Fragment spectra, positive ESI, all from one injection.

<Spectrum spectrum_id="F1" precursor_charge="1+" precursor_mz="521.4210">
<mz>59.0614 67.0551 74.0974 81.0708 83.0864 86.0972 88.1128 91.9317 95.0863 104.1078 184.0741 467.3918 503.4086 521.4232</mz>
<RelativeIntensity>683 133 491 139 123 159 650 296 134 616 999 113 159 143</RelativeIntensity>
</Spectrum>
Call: Losses from the precursor: 3 H2O to 467.3918. Fragments with one fitting formula: 104.1078 C5H14NO+, 95.0863 C7H11+, 88.1128 C5H14N+, 86.0972 C5H12N+, 83.0864 C6H11+, 81.0708 C6H9+, 74.0974 C4H12N+, 67.0551 C5H7+, 59.0614 C2H7N2+. Commonly read as 104.1078 (choline), though other structures fit. No confident formula. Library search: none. tR 328 s.

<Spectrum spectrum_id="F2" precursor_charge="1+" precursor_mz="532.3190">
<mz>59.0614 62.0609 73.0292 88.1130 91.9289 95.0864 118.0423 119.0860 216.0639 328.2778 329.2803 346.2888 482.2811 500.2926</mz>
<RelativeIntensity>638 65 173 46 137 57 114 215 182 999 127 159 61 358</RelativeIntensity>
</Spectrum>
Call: Losses from the precursor: CH4O to 500.2926. Fragments with one fitting formula: 119.0860 C9H11+, 95.0864 C7H11+, 73.0292 C3H5O2+, 62.0609 C2H8NO+, 59.0614 C2H7N2+. Tentative formulas, best first: C32H42N3O4+, score 0.09. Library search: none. tR 328 s.

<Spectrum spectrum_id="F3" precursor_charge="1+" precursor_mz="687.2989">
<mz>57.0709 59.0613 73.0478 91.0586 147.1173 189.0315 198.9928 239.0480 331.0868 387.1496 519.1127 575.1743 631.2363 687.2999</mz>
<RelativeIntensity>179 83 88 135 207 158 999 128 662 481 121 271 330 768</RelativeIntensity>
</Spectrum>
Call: Losses from the precursor: C4H8 to 631.2363. Fragments with one fitting formula: 59.0613 C2H7N2+, 57.0709 C4H9+. No confident formula. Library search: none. tR 329 s.

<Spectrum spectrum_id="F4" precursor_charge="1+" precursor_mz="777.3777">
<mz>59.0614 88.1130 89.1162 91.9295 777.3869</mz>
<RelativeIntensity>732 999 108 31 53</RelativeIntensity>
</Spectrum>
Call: Fragments with one fitting formula: 88.1130 C5H14N+, 59.0614 C2H7N2+. No confident formula. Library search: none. tR 330 s.

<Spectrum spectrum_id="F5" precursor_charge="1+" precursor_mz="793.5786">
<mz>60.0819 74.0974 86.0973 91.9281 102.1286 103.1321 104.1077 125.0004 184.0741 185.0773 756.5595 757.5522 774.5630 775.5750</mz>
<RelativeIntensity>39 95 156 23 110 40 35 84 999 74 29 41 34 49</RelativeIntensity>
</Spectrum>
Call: Fragments with one fitting formula: 102.1286 C6H16N+, 86.0973 C5H12N+, 74.0974 C4H12N+. No confident formula. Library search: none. tR 332 s.

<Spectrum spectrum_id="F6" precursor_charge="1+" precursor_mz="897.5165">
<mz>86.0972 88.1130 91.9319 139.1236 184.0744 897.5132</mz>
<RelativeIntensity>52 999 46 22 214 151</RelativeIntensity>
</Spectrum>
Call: Fragments with one fitting formula: 88.1130 C5H14N+, 86.0972 C5H12N+. No confident formula. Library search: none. tR 333 s.

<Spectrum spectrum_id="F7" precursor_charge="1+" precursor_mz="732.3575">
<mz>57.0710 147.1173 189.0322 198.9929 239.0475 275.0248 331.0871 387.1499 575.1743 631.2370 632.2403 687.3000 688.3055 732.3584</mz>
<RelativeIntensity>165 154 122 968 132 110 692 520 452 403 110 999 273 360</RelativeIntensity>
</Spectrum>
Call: Losses from the precursor: C2H7N to 687.3000. Fragments with one fitting formula: 57.0710 C4H9+. No confident formula. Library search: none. tR 334 s.

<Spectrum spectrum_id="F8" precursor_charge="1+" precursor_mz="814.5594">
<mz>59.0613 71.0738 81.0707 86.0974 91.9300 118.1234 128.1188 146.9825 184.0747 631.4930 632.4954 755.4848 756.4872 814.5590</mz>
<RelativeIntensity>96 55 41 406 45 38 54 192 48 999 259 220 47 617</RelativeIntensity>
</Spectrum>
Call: Likely the lipid PC 34:1;O2 (C42H82NO10P, [M+Na]+). tR 334 s.
Peak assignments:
- 814.5590 C42H82NNaO10P+ (precursor)
- 755.4848 C39H73NaO10P+ loss of C3H9N
- 146.9825 C2H5NaO4P+
- 86.0974 C5H12N+
- 81.0707 C6H9+

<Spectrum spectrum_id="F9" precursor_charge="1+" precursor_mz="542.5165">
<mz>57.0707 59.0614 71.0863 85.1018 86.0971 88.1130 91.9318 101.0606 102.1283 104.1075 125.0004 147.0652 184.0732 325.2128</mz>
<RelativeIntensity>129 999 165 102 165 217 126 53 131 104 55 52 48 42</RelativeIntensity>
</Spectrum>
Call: Ion formula probably C33H68NO4+. The call may need more than this one scan. tR 335 s.

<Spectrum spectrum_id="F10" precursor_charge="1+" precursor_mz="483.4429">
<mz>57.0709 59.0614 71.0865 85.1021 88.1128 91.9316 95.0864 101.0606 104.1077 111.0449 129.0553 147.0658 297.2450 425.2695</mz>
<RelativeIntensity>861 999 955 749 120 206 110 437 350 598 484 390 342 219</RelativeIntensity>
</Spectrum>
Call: Likely formula C30H58O4 ([M+H]+, ion C30H59O4+). Likely class: Fatty Acyls. tR 335 s.
Possible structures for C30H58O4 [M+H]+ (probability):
- bis(10-methylundecyl) hexanedioate, CC(C)CCCCCCCCCOC(=O)CCCCC(=O)OCCCCCCCCCC(C)C, p=0.09
- didodecyl hexanedioate, CCCCCCCCCCCCOC(=O)CCCCC(=O)OCCCCCCCCCCCC, p=0.08
- bis(2-ethyldecyl) hexanedioate, CCCCCCCCC(CC)COC(=O)CCCCC(=O)OCC(CC)CCCCCCCC, p=0.04
- bis(2-butyloctyl) hexanedioate, CCCCCCC(CCCC)COC(=O)CCCCC(=O)OCC(CCCC)CCCCCC, p=0.03
- something else, p=0.76
Peak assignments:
- 297.2450 C18H33O3+
- 147.0658 C6H11O4+
- 129.0553 C6H9O3+
- 111.0449 C6H7O2+
- 101.0606 C5H9O2+
- 95.0864 C7H11+
- 85.1021 C6H13+
- 71.0865 C5H11+
- 57.0709 C4H9+

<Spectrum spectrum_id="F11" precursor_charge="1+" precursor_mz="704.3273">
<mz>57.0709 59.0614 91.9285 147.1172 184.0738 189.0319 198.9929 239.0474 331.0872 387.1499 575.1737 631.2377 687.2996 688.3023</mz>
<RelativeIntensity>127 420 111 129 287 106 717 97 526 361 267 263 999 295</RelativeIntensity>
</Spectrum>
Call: Fragments with one fitting formula: 59.0614 C2H7N2+, 57.0709 C4H9+. No confident formula. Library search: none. tR 336 s.

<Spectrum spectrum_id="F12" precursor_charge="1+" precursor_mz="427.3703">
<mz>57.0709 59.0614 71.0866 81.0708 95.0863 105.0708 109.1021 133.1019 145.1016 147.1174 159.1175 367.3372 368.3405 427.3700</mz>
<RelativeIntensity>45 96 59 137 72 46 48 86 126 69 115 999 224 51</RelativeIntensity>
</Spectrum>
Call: Fragments with one fitting formula: 133.1019 C10H13+, 95.0863 C7H11+, 81.0708 C6H9+, 71.0866 C5H11+, 59.0614 C2H7N2+. Tentative formulas, best first: C28H47N2O+, score 0.22. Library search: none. tR 336 s.

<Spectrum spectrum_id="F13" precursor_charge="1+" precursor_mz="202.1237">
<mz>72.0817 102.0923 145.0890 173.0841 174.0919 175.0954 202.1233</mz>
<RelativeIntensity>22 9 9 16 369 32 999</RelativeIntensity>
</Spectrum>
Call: Tentatively 6-ethoxy-2,4-dimethylquinoline, CCOc1ccc2nc(C)cc(C)c2c1 (C13H15NO, [M+H]+). tR 337 s.
Possible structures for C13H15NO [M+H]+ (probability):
- 6-ethoxy-2,4-dimethylquinoline, CCOc1ccc2nc(C)cc(C)c2c1, p=0.65
- something else, p=0.35
Peak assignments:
- 202.1233 C13H16NO+ (precursor)
- 174.0919 C11H12NO+ loss of C2H4
- 72.0817 C4H10N+

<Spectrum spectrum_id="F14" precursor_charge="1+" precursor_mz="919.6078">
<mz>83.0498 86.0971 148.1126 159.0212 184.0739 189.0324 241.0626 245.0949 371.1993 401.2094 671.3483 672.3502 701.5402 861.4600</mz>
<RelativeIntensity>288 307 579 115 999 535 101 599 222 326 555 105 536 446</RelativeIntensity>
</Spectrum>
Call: Fragments with one fitting formula: 86.0971 C5H12N+. No confident formula. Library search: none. tR 338 s.

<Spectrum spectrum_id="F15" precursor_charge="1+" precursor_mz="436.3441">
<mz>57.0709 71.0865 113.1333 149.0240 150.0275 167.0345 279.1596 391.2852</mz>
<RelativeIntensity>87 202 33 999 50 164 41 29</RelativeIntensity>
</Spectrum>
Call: Likely formula C26H42O4 ([M+NH4]+, ion C26H46NO4+). Likely class: Benzene and substituted derivatives. tR 338 s.
Possible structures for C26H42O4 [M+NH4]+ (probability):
- Dinonyl phthalate, CCCCCCCCCOC(=O)c1ccccc1C(=O)OCCCCCCCCC, p=0.11
- Octyl decyl phthalate, CCCCCCCCCCOC(=O)c1ccccc1C(=O)OCCCCCCCC, p=0.05
- 1-O-heptyl 2-O-undecyl benzene-1,2-dicarboxylate, CCCCCCCCCCCOC(=O)c1ccccc1C(=O)OCCCCCCC, p=0.04
- bis(2-ethylheptyl) benzene-1,2-dicarboxylate, CCCCCC(CC)COC(=O)c1ccccc1C(=O)OCC(CC)CCCCC, p=0.03
- something else, p=0.77
Peak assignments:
- 279.1596 C16H23O4+
- 167.0345 C8H7O4+
- 149.0240 C8H5O3+
- 71.0865 C5H11+
- 57.0709 C4H9+

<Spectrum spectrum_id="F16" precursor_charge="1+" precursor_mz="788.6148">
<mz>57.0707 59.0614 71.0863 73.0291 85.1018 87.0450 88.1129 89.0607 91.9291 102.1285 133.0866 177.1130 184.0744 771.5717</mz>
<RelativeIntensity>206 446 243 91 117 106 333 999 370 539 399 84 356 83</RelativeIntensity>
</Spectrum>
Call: Fragments with one fitting formula: 102.1285 C6H16N+, 89.0607 C4H9O2+, 88.1129 C5H14N+, 87.0450 C4H7O2+, 85.1018 C6H13+, 73.0291 C3H5O2+, 71.0863 C5H11+, 59.0614 C2H7N2+, 57.0707 C4H9+. Commonly read as 89.0607 (polyethylene glycol unit), though other structures fit. No confident formula. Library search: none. tR 341 s.

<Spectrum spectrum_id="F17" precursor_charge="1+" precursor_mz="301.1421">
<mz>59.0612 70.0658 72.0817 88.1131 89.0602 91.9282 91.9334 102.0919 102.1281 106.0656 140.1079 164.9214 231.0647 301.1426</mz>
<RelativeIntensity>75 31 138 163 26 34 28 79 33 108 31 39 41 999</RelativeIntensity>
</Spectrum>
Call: Fragments with one fitting formula: 106.0656 C7H8N+, 102.1281 C6H16N+, 89.0602 C4H9O2+, 88.1131 C5H14N+, 72.0817 C4H10N+, 70.0658 C4H8N+, 59.0612 C2H7N2+. Commonly read as 89.0602 (polyethylene glycol unit), 70.0658 (proline immonium), though other structures fit. Tentative formulas, best first: C14H17N6O2+, score 0.11. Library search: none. tR 342 s.

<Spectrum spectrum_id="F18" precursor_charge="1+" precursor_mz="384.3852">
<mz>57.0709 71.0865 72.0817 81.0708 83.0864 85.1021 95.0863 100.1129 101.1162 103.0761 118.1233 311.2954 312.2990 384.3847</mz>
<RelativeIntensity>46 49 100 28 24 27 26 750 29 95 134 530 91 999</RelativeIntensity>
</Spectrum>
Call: [M+H]+ of C24H49NO2; a weak lead is Diethylaminoethyl stearate, CCCCCCCCCCCCCCCCCC(=O)OCCN(CC)CC or something close to it. Likely class: Fatty Acyls. tR 343 s.
Possible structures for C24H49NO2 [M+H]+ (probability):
- Diethylaminoethyl stearate, CCCCCCCCCCCCCCCCCC(=O)OCCN(CC)CC, p=0.59
- something else, p=0.41
Peak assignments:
- 384.3847 C24H50NO2+ (precursor)
- 311.2954 C20H39O2+ loss of C4H11N
- 118.1233 C6H16NO+
- 103.0761 C5H11O2+
- 100.1129 C6H14N+
- 72.0817 C4H10N+
- 71.0865 C5H11+
- 57.0709 C4H9+

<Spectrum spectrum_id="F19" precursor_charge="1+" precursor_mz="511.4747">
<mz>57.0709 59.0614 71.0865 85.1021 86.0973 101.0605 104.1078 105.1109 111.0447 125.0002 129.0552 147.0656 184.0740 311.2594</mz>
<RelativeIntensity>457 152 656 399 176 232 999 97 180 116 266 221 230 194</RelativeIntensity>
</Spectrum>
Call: Fragments with one fitting formula: 104.1078 C5H14NO+, 86.0973 C5H12N+, 85.1021 C6H13+, 71.0865 C5H11+, 59.0614 C2H7N2+, 57.0709 C4H9+. Commonly read as 104.1078 (choline), though other structures fit. No confident formula. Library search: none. tR 343 s.

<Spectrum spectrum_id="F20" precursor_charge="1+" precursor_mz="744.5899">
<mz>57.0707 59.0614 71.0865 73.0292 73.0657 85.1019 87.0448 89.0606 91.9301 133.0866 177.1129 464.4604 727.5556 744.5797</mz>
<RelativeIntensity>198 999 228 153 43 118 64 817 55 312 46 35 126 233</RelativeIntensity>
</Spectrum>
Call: Fragments with one fitting formula: 89.0606 C4H9O2+, 87.0448 C4H7O2+, 85.1019 C6H13+, 73.0292 C3H5O2+, 71.0865 C5H11+, 59.0614 C2H7N2+, 57.0707 C4H9+. Commonly read as 89.0606 (polyethylene glycol unit), though other structures fit. No confident formula. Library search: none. tR 344 s.

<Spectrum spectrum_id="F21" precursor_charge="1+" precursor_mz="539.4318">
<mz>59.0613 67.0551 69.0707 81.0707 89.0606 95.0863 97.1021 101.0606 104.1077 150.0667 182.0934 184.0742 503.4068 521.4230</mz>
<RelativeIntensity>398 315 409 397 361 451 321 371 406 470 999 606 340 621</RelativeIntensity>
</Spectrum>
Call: Losses from the precursor: H2O to 521.4230. Fragments with one fitting formula: 104.1077 C5H14NO+, 97.1021 C7H13+, 95.0863 C7H11+, 89.0606 C4H9O2+, 81.0707 C6H9+, 69.0707 C5H9+, 67.0551 C5H7+, 59.0613 C2H7N2+. Commonly read as 104.1077 (choline), 89.0606 (polyethylene glycol unit), though other structures fit. No confident formula. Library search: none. tR 345 s.

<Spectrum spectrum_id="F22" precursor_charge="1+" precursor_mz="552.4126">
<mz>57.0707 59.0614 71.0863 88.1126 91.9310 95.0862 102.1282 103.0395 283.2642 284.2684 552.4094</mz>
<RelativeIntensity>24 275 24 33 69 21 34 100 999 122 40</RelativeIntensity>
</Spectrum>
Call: Likely CCCCCCCCCCCCCCCC(=O)OCCOCCOCCOCCOCCOCC(=O)O or a close isomer (C28H54O9, [M+NH4]+). tR 345 s.
Possible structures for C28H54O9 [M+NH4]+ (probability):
- CCCCCCCCCCCCCCCC(=O)OCCOCCOCCOCCOCCOCC(=O)O, p=0.72
- something else, p=0.28
Peak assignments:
- 552.4094 C28H58NO9+ (precursor)
- 283.2642 C18H35O2+
- 103.0395 C4H7O3+

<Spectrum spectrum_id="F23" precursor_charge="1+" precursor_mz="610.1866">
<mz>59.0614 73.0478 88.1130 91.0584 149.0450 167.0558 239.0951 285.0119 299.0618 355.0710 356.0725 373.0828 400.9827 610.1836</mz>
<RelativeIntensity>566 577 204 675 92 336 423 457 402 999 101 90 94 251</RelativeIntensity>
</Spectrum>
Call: Reads as siloxane background ion. tR 345 s.

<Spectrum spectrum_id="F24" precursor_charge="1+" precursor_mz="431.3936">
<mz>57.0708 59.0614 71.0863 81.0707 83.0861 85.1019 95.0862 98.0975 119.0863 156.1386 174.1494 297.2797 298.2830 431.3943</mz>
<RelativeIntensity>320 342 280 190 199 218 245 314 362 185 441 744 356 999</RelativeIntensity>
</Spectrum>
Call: Fragments with one fitting formula: 119.0863 C9H11+, 98.0975 C6H12N+, 95.0862 C7H11+, 85.1019 C6H13+, 83.0861 C6H11+, 81.0707 C6H9+, 71.0863 C5H11+, 59.0614 C2H7N2+, 57.0708 C4H9+. No confident formula. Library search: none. tR 348 s.

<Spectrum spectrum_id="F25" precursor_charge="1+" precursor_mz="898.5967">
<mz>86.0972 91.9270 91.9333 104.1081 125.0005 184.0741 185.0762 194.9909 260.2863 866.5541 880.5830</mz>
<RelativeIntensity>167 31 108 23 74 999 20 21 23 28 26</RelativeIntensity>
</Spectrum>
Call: Likely the lipid PC 44:10;O (C52H84NO9P, [M+H]+). tR 348 s.
Peak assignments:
- 125.0005 C2H6O4P+
- 86.0972 C5H12N+

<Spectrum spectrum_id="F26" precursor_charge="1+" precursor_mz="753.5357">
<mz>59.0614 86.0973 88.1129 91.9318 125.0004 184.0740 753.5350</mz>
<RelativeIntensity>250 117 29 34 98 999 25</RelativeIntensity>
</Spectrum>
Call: Fragments with one fitting formula: 86.0973 C5H12N+, 59.0614 C2H7N2+. No confident formula. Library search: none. tR 348 s.

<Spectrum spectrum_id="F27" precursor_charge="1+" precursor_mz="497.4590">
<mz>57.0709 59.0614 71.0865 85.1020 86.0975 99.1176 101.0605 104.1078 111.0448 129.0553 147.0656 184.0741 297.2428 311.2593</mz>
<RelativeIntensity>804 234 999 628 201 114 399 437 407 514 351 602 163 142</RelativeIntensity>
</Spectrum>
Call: Fragments with one fitting formula: 104.1078 C5H14NO+, 99.1176 C7H15+, 86.0975 C5H12N+, 85.1020 C6H13+, 71.0865 C5H11+, 59.0614 C2H7N2+, 57.0709 C4H9+. Commonly read as 104.1078 (choline), though other structures fit. No confident formula. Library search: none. tR 349 s.

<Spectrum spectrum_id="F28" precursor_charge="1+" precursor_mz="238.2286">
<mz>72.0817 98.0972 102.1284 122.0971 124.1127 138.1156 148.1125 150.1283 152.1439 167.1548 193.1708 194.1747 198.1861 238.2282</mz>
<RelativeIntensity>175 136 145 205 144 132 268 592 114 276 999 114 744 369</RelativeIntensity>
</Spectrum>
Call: Losses from the precursor: C2H7N to 193.1708. Fragments with one fitting formula: 124.1127 C8H14N+, 122.0971 C8H12N+, 102.1284 C6H16N+, 98.0972 C6H12N+, 72.0817 C4H10N+. No confident formula. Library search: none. tR 349 s.

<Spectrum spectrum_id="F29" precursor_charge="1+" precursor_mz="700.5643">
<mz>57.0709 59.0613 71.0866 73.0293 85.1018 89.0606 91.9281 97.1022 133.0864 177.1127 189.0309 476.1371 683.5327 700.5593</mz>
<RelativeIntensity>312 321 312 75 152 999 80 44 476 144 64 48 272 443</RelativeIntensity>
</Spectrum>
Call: [M+NH4]+ of C36H74O11; a weak lead is CCCCCCCCCCCCCCCCOCCOCCOCCOCCOCCOCCOCCOCCOCCOCCO or something close to it. Likely class: Organooxygen compounds. tR 350 s.
Possible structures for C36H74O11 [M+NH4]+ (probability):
- CCCCCCCCCCCCCCCCOCCOCCOCCOCCOCCOCCOCCOCCOCCOCCO, p=0.53
- something else, p=0.47
Peak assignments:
- 700.5593 C36H78NO11+ (precursor)
- 683.5327 C36H75O11+ loss of NH3
- 177.1127 C8H17O4+
- 133.0864 C6H13O3+
- 97.1022 C7H13+
- 89.0606 C4H9O2+
- 85.1018 C6H13+
- 73.0293 C3H5O2+
- 71.0866 C5H11+
- 57.0709 C4H9+

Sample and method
Sample origin: Homo sapiens
Instrument: Q-Exactive
Preparation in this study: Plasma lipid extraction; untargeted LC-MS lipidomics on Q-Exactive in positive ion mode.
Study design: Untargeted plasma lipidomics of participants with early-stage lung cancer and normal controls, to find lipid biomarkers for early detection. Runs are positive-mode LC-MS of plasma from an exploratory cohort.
Method: positive mode LC-MS, Q-Exactive
Clinical group: normal control
Material: plasma
Data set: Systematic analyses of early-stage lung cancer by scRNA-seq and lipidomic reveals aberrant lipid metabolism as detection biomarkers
